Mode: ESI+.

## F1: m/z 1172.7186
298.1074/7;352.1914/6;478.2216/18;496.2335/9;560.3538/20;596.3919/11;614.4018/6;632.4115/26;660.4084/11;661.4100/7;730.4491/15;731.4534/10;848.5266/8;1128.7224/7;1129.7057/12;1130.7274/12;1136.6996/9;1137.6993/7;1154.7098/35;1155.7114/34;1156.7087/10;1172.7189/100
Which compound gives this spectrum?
Ion formula probably C63H102N3O17+. This ion alone may not settle the call. Elutes at 299 s.

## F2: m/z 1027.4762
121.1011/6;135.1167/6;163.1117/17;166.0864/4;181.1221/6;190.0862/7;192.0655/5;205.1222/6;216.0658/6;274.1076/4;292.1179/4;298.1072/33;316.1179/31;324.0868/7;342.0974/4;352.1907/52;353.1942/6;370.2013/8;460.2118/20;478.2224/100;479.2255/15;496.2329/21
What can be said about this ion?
Low-mass fragments fit 163.1117 C11H15O+, 135.1167 C10H15+, 121.1011 C9H13+. No formula scored well. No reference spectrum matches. Elutes at 300 s.

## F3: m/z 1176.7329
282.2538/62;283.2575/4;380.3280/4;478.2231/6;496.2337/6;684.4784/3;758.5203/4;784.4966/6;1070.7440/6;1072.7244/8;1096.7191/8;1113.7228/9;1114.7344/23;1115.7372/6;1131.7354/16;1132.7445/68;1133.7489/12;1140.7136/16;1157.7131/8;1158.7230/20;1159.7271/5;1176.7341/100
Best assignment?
Neutral losses: H2O to 1158.7230, 2 H2O to 1140.7136, CO2 to 1132.7445. No formula scored well. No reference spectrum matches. Elutes at 301 s.

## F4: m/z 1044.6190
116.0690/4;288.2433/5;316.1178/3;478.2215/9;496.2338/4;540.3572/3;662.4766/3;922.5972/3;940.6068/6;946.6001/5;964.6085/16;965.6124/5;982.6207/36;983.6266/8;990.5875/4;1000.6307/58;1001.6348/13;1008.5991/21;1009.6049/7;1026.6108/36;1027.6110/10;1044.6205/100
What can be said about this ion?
Neutral losses: H2O to 1026.6108, 2 H2O to 1008.5991, CO2 to 1000.6307. No formula scored well. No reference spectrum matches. Elutes at 283 s.

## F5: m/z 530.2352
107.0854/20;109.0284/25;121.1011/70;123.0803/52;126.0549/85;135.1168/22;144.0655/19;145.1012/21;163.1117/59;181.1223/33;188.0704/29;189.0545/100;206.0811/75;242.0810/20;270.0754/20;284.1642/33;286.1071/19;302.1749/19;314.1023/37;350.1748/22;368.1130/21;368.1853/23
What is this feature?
Low-mass fragments fit 163.1117 C11H15O+, 145.1012 C11H13+, 144.0655 C6H10NO3+, 135.1168 C10H15+, 126.0549 C6H8NO2+, 123.0803 C8H11O+, 121.1011 C9H13+, 109.0284 C6H5O2+, 107.0854 C8H11+. Candidate ion formulas, none certain: C26H37NNaO9+ (92% of fragment height). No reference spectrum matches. Elutes at 289 s.

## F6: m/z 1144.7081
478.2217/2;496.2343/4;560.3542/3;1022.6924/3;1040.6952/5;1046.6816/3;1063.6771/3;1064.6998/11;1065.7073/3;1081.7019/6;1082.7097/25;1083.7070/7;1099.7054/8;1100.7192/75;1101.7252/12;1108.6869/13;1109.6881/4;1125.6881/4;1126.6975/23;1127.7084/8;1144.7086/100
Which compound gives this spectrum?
Neutral losses: H2O to 1126.6975, 2 H2O to 1108.6869, CO2 to 1100.7192. No formula scored well. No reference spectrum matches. Elutes at 297 s.

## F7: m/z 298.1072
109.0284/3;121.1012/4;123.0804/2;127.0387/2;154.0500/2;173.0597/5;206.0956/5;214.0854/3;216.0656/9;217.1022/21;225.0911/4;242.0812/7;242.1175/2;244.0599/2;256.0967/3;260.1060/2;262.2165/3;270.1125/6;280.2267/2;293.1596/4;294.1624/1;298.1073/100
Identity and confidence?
Ion formula probably C17H16NO4+. (p = 0.58). Elutes at 304 s.
Peaks: 298.1073: C17H16NO4+ precursor; 270.1125: C16H16NO3+; 256.0967: C15H14NO3+; 244.0599: C13H10NO4+; 242.1175: C15H16NO2+; 242.0812: C14H12NO3+; 225.0911: C15H13O2+; 216.0656: C12H10NO3+; 214.0854: C13H12NO2+; 206.0956: C15H12N+; 173.0597: C11H9O2+; 154.0500: C7H8NO3+; 127.0387: C6H7O3+; 123.0804: C8H11O+; 109.0284: C6H5O2+

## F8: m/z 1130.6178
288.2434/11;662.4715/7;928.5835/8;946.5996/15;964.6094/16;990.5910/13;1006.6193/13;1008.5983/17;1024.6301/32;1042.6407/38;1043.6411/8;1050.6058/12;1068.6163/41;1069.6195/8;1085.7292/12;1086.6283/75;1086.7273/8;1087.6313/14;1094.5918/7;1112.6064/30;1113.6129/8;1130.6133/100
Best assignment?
Neutral losses: H2O to 1112.6064, CO2 to 1086.6283. No formula scored well. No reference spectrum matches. Elutes at 301 s.

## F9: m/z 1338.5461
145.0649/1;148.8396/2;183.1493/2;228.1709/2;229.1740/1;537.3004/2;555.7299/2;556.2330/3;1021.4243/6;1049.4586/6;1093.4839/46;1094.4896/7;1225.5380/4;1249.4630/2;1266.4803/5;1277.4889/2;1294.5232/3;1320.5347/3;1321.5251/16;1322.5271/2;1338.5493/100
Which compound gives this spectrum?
Ion formula probably C62H81N11NaO21+. This ion alone may not settle the call. (p = 0.73). Elutes at 294 s.
Peaks: 1338.5493: C62H81N11NaO21+ precursor; 1321.5251: C62H78N10NaO21+; 1320.5347: C62H79N11NaO20+; 1266.4803: C59H73N9NaO21+; 1249.4630: C58H70N10NaO20+; 228.1709: C11H22N3O2+; 183.1493: C10H19N2O+

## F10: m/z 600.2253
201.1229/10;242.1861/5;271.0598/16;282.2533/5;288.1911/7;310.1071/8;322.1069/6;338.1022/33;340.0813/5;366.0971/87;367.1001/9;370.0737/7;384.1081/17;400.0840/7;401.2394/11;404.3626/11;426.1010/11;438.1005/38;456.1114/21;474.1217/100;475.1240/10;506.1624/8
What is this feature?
Candidate ion formulas, none certain: C31H38NO9S+ (88% of fragment height). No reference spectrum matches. Elutes at 293 s.

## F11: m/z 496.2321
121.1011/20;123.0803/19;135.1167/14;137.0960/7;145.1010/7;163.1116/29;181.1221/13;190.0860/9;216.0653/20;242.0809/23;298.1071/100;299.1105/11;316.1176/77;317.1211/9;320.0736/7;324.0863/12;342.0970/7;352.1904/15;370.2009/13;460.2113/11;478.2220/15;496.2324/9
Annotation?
Ion C28H34NO7+, likely [M+H]+ of C28H33NO7; structure open. (p = 0.87). Elutes at 288 s.
Chance of each structure: 7% CCC1C=CC(O)C(C)OC(=O)C(C)=CCC(=O)Nc2cc(O)cc3c2OC(=CC(=O)CC1)C(C)=C3 as [M+H]+ (in silico); 6% CCC1C=CC(O)C(C)OC(=O)C(C)=CCC(=O)Nc2cc(O)cc3c2OC2(CC1)CC(=O)C(C)C3O2 as [M+H-H2O]+; 4% CCC1C=CC(C(C)O)OC(=O)C(C)=CCC(=O)Nc2cc(O)cc3c2OC2(CC1)CC(=O)C(C)C3O2 as [M+H-H2O]+; 83% other
Peaks: 496.2324: C28H34NO7+ precursor; 478.2220: C28H32NO6+; 460.2113: C28H30NO5+; 370.2009: C22H28NO4+; 352.1904: C22H26NO3+; 342.0970: C18H16NO6+; 324.0863: C18H14NO5+; 316.1176: C17H18NO5+; 298.1071: C17H16NO4+; 242.0809: C14H12NO3+; 216.0653: C12H10NO3+; 190.0860: C11H12NO2+; 181.1221: C11H17O2+; 163.1116: C11H15O+; 145.1010: C11H13+; 137.0960: C9H13O+; 135.1167: C10H15+; 123.0803: C8H11O+; 121.1011: C9H13+

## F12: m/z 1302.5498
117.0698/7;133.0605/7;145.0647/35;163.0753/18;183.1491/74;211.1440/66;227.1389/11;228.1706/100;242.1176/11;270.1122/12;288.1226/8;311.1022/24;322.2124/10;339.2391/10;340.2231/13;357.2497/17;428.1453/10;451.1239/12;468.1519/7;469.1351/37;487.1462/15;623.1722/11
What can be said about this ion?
Low-mass fragments fit 117.0698 C9H9+. No formula scored well. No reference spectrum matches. Elutes at 287 s.

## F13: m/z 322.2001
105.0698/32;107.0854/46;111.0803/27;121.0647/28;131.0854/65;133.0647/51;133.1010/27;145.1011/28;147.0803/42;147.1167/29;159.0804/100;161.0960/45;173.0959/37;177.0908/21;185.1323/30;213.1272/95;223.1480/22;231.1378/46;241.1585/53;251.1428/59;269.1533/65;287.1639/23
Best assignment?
Ion formula probably C18H28NO4+. This scan alone may not settle the call. (p = 0.65). Elutes at 287 s.
Peaks: 287.1639: C18H23O3+; 269.1533: C18H21O2+; 251.1428: C18H19O+; 241.1585: C17H21O+; 231.1378: C15H19O2+; 223.1480: C17H19+; 213.1272: C15H17O+; 185.1323: C14H17+; 177.0908: C11H13O2+; 173.0959: C12H13O+; 161.0960: C11H13O+; 159.0804: C11H11O+; 147.1167: C11H15+; 147.0803: C10H11O+; 145.1011: C11H13+; 133.1010: C10H13+; 133.0647: C9H9O+; 131.0854: C10H11+; 121.0647: C8H9O+; 111.0803: C7H11O+; 107.0854: C8H11+; 105.0698: C8H9+

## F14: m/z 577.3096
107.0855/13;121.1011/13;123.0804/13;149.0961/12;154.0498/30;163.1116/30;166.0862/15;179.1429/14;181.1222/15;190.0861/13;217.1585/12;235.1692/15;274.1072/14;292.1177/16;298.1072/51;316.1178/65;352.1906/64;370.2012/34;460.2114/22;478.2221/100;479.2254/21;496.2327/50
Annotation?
Low-mass fragments fit 166.0862 C9H12NO2+, 163.1116 C11H15O+, 154.0498 C7H8NO3+, 149.0961 C10H13O+, 123.0804 C8H11O+, 121.1011 C9H13+, 107.0855 C8H11+. No formula scored well. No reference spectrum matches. Elutes at 303 s.

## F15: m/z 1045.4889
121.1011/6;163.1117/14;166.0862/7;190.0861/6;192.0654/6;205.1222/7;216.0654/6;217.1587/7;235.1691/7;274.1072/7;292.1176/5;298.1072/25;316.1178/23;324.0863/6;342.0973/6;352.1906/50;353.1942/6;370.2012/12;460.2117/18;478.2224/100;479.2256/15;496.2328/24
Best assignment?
Low-mass fragments fit 166.0862 C9H12NO2+, 163.1117 C11H15O+, 121.1011 C9H13+. No formula scored well. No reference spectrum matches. Elutes at 299 s.

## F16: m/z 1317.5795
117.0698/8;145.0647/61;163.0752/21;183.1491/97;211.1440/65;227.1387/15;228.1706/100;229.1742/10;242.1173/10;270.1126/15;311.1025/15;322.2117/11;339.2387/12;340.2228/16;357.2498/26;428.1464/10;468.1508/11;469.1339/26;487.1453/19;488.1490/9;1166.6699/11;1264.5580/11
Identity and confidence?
Low-mass fragments fit 117.0698 C9H9+. No formula scored well. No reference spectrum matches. Elutes at 281 s.

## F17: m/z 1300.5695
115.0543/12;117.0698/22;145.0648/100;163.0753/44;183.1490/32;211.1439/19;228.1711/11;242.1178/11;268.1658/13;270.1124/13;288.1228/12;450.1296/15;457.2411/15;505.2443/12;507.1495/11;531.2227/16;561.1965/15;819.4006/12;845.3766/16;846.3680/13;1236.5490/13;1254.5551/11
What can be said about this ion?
Low-mass fragments fit 117.0698 C9H9+, 115.0543 C9H7+. No formula scored well. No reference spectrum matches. Elutes at 280 s.

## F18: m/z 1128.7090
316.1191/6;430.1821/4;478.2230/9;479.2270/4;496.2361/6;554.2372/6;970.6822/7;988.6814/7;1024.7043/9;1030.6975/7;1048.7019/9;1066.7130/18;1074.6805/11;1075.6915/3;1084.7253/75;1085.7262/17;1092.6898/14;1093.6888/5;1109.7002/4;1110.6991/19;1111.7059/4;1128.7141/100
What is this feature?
Ion formula probably C58H102N3O18+. (p = 0.58). Elutes at 305 s.
Peaks: 1128.7141: C58H102N3O18+ precursor; 1084.7253: C57H102N3O16+; 1066.7130: C57H100N3O15+; 1048.7019: C57H98N3O14+; 1024.7043: C55H98N3O14+; 988.6814: C55H94N3O12+; 970.6822: C53H96NO14+; 430.1821: C18H28N3O9+

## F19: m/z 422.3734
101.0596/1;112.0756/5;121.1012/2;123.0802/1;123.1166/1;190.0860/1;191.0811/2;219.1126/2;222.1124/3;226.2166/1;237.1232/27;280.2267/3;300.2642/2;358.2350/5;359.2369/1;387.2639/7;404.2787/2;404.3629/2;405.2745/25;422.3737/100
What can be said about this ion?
Low-mass fragments fit 123.0802 C8H11O+, 121.1012 C9H13+, 112.0756 C6H10NO+. No formula scored well. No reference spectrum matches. Elutes at 290 s.

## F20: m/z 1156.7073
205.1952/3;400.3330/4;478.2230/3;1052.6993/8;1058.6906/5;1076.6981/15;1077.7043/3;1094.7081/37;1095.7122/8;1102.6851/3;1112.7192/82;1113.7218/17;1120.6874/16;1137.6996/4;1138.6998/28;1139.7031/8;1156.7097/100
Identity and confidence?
Ion formula probably C63H100N3O16+. What was isolated is the M+2 isotope of that ion. Elutes at 300 s.

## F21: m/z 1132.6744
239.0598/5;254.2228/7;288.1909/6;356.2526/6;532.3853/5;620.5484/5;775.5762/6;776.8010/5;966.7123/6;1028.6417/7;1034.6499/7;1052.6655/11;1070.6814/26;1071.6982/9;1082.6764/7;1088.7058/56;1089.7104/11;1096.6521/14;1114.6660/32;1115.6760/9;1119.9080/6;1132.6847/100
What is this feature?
Neutral losses: H2O to 1114.6660, 2 H2O to 1096.6521. No formula scored well. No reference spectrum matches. Elutes at 292 s.

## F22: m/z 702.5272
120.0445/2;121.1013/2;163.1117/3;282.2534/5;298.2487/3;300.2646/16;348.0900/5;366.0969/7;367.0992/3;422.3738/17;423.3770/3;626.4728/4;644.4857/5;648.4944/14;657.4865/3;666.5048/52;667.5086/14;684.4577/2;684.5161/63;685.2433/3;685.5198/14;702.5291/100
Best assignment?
Ion formula probably C40H73NNaO7+. (p = 0.67). Elutes at 282 s.
Peaks: 702.5291: C40H73NNaO7+ precursor; 684.5161: C40H71NNaO6+; 644.4857: C37H67NNaO6+; 163.1117: C11H15O+

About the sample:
Species: Streptomyces sp.
Instrument: Q Exactive
Sample: medium: ISP-2 agar; time: 14 days; material: culture extract; method: C18 reversed phase, positive mode DDA, Q Exactive; extract: methanol
Project: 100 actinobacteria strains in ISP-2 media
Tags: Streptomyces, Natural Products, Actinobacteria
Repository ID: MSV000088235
